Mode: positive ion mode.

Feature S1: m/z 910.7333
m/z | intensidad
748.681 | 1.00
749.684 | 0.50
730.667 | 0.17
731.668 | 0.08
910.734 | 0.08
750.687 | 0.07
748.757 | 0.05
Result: Neutral losses: C6H10O5 to 748.681, C6H12O6 to 730.667. No confident formula. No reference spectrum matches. Observed at 18.5 min.

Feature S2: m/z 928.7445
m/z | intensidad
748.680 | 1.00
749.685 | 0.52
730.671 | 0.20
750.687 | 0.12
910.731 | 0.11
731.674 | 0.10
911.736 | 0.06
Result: Neutral losses: H2O to 910.731, C6H12O6 to 748.680. No confident formula. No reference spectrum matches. Observed at 18.4 min.

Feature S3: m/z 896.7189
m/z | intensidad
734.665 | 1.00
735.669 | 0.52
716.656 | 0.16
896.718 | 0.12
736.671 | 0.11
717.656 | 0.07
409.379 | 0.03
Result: Neutral losses: C6H10O5 to 734.665, C6H12O6 to 716.656. No confident formula. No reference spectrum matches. Observed at 17.9 min.

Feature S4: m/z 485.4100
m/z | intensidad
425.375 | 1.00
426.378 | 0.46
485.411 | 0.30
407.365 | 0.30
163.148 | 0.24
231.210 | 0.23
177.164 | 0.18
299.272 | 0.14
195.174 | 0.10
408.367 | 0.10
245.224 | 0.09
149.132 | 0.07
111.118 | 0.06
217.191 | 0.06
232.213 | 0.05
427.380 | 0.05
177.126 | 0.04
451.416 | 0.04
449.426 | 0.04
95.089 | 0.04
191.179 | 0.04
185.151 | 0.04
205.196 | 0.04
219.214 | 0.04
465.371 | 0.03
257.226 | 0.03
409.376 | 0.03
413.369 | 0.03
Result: Neutral losses: C6H6 to 407.365. By mass alone: 111.118 C8H15+. No confident formula. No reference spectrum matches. Observed at 17.8 min.

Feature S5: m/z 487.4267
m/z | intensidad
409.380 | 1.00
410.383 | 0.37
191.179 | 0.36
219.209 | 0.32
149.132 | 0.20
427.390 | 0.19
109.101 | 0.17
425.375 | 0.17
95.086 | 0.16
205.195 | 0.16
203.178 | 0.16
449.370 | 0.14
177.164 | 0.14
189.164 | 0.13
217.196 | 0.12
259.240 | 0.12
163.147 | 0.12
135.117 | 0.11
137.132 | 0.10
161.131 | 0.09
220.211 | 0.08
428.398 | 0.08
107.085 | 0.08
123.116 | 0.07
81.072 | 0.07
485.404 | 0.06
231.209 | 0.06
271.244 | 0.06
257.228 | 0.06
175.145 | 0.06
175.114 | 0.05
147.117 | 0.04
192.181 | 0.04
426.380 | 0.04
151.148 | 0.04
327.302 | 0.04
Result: Neutral losses: C6H6 to 409.380. Formula candidates: C31H55N2O2+, score 0.55. If right, neutral C31H54N2O2, [M+H]+. If C31H55N2O2+: peaks explained: 427.390 C30H51O+, 425.375 C30H49O+, 271.244 C20H31+, 257.228 C19H29+, 217.196 C16H25+, 205.195 C15H25+, 203.178 C15H23+, 191.179 C14H23+, 189.164 C14H21+, 177.164 C13H21+, 175.145 C8H19N2O2+, 163.147 C12H19+, 161.131 C12H17+, 151.148 C11H19+, 149.132 C11H17+, 147.117 C11H15+, 137.132 C10H17+, 135.117 C10H15+, 123.116 C9H15+, 109.101 C8H13+, 107.085 C8H11+, 95.086 C7H11+. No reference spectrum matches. Observed at 17.7 min.

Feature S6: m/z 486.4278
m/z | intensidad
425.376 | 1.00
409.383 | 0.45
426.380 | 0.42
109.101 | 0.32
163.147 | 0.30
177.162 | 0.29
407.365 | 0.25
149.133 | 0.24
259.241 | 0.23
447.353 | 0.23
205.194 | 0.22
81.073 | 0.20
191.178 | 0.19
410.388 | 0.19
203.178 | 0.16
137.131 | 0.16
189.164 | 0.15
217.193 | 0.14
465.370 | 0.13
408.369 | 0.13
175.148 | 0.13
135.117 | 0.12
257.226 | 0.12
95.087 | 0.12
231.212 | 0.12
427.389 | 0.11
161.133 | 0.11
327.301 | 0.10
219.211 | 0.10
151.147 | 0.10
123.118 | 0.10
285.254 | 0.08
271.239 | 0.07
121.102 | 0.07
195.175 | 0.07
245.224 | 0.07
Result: Best ion formula, uncertain: C32H56NO2+. Observed at 17.8 min.
Fragment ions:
  95.087 C7H11+
  109.101 C8H13+
  121.102 C9H13+
  123.118 C9H15+
  135.117 C10H15+
  137.131 C10H17+
  149.133 C11H17+
  151.147 C11H19+
  161.133 C12H17+
  163.147 C12H19+
  175.148 C13H19+
  177.162 C13H21+
  189.164 C14H21+
  191.178 C14H23+
  195.175 C13H23O+
  203.178 C15H23+
  205.194 C15H25+
  217.193 C16H25+
  219.211 C16H27+
  231.212 C17H27+
  245.224 C18H29+
  257.226 C19H29+
  259.241 C19H31+
  271.239 C20H31+
  285.254 C21H33+
  327.301 C24H39+
  407.365 C30H47+
  409.383 C30H49+
  425.376 C30H49O+
  427.389 C30H51O+

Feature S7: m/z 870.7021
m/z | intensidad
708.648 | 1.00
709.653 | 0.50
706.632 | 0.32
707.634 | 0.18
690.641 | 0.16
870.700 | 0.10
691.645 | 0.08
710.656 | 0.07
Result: C50H96NO10+; most likely C50H95NO10 as [M+H]+. No structure assigned. Observed at 17.9 min.
Fragment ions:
  690.641 C44H84NO4+
  706.632 C44H84NO5+
  707.634 C48H83O3+
  708.648 C44H86NO5+
  870.700 precursor

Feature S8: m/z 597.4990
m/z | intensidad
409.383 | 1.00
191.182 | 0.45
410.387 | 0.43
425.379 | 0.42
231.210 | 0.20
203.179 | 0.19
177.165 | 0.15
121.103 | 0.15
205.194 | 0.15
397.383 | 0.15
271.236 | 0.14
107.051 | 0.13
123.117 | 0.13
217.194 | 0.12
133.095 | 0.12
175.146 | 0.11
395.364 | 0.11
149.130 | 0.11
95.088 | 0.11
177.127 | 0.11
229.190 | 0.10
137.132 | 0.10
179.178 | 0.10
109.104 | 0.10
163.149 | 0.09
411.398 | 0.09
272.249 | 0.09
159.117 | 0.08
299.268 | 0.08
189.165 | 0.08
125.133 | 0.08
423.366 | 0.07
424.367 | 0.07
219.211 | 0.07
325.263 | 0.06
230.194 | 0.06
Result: By mass alone: 163.149 C12H19+, 159.117 C12H15+, 133.095 C5H13N2O2+, 125.133 C9H17+, 123.117 C9H15+, 121.103 C9H13+. No confident formula. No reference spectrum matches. Observed at 17.9 min.

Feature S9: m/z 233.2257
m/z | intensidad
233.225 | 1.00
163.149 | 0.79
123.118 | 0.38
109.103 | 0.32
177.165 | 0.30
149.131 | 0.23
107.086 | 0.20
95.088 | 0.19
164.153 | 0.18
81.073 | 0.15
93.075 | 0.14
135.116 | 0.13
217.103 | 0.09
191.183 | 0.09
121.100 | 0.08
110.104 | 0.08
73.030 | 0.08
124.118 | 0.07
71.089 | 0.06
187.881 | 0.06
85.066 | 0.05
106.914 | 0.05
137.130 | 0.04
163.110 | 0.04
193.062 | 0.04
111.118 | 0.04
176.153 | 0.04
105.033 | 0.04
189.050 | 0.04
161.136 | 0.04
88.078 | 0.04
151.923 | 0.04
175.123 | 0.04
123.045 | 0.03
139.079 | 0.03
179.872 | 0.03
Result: Best ion formula, uncertain: C17H29+. This spectrum alone may not be enough to confirm it. Observed at 18.2 min.
Fragment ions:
  107.086 C8H11+
  111.118 C8H15+
  121.100 C9H13+
  123.118 C9H15+
  135.116 C10H15+
  149.131 C11H17+
  163.149 C12H19+
  177.165 C13H21+
  233.225 precursor

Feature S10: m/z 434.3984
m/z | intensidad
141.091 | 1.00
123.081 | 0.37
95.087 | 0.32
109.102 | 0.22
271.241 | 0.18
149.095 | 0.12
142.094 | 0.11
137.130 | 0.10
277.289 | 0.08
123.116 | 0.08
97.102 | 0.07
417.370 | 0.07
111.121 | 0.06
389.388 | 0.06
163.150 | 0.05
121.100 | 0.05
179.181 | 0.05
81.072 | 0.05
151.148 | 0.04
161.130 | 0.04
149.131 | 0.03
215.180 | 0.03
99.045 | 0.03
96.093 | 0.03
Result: C28H52NO2+; most likely C28H48O2 as [M+NH4]+. No structure assigned. Observed at 18.2 min.
Fragment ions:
  95.087 C7H11+
  97.102 C7H13+
  109.102 C8H13+
  121.100 C9H13+
  123.081 C8H11O+
  123.116 C9H15+
  141.091 C8H13O2+
  149.095 C10H13O+
  151.148 C11H19+
  179.181 C13H23+
  277.289 C20H37+
  417.370 C28H49O2+

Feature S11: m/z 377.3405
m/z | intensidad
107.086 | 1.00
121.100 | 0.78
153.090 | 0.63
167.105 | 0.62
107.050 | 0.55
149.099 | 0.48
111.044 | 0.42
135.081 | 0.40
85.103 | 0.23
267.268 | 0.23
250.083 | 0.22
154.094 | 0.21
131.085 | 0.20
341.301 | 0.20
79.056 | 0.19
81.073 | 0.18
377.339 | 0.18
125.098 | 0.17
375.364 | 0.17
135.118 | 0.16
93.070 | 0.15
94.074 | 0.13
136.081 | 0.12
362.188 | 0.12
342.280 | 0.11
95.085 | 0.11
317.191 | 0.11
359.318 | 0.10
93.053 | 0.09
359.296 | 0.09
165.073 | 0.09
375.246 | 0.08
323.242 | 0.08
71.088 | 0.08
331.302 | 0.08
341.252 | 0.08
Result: Formula candidates: C25H45O2+, score 0.80. If C25H45O2+: peaks explained: 331.302 C23H39O+, 267.268 C18H35O+, 167.105 C10H15O2+, 153.090 C9H13O2+, 135.118 C10H15+, 135.081 C9H11O+, 131.085 C10H11+, 125.098 C8H13O+, 121.100 C9H13+, 111.044 C6H7O2+, 107.086 C8H11+, 107.050 C7H7O+, 95.085 C7H11+, 93.070 C7H9+, 85.103 C6H13+, 79.056 C6H7+. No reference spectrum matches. Observed at 18.0 min.

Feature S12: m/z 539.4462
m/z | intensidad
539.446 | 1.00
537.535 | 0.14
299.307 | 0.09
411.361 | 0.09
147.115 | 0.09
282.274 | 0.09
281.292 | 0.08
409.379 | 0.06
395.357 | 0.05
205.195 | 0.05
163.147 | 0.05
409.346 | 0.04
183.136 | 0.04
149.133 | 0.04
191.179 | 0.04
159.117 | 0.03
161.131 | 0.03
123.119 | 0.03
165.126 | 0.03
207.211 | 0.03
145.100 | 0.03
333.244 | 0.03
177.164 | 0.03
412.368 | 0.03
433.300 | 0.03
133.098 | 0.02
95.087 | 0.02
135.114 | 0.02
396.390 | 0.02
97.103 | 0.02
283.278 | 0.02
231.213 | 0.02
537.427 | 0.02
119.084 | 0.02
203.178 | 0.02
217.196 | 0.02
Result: By mass alone: 149.133 C11H17+, 95.087 C7H11+. No confident formula. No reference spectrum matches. Observed at 18.0 min.

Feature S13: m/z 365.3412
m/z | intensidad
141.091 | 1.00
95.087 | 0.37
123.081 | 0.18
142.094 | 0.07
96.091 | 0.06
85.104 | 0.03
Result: Best ion formula, uncertain: C24H45O2+. Another ion of the same compound would help confirm this. Observed at 17.9 min.
Fragment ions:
  123.081 C8H11O+
  141.091 C8H13O2+

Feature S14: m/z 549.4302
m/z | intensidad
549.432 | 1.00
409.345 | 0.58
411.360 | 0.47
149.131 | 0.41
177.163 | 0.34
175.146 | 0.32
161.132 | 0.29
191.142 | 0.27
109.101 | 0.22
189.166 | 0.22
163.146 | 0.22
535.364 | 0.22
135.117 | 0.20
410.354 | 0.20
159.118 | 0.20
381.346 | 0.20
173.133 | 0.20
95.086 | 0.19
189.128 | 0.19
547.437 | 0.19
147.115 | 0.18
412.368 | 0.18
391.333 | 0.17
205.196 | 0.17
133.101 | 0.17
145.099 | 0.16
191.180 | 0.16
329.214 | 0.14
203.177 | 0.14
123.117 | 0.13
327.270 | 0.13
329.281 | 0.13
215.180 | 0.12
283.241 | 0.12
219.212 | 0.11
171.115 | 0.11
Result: By mass alone: 135.117 C10H15+, 95.086 C7H11+. No confident formula. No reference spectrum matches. Observed at 17.7 min.

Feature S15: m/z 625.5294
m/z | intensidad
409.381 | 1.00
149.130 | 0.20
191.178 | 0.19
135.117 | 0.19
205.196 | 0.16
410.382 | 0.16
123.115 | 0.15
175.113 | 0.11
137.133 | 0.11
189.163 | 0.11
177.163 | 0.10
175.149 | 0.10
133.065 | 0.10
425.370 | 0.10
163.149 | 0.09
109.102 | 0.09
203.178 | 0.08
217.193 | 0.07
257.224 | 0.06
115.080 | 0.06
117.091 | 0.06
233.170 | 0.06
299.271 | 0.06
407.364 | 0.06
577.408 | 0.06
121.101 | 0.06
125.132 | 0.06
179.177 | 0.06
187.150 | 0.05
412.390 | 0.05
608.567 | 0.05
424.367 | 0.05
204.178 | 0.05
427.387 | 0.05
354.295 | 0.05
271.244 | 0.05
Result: By mass alone: 163.149 C12H19+, 137.133 C10H17+, 125.132 C9H17+, 109.102 C8H13+. Formula candidates: C40H69N2O3+, score 0.21. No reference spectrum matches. Observed at 17.9 min.

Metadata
Acquired on: Maxis II q-TOF
Preparation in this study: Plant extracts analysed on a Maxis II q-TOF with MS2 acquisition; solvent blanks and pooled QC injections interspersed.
Sample: run type: pooled QC
Title: Various plant parts
